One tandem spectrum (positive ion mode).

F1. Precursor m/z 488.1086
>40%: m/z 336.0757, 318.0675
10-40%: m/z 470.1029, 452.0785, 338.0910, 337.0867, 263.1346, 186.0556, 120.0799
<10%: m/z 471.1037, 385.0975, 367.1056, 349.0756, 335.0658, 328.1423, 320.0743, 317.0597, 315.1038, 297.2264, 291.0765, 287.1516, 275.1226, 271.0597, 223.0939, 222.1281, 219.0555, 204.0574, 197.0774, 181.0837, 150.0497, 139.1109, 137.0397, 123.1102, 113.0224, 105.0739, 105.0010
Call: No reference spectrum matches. No confident formula. Small ions: 139.1109 C9H15O+, 120.0799 C8H10N+, 113.0224 C5H5O3+. tR 4.0 min.

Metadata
Organisms in the study include: Homo sapiens, Bacteria
Acquired on: Orbitrap Fusion
Preparation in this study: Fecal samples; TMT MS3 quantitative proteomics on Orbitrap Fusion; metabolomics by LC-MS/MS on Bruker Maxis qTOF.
Title: UC Severity Multiomics MSV000082094
Keywords: Ulcerative Colitis, Metaproteomics, Quantitative Proteomics
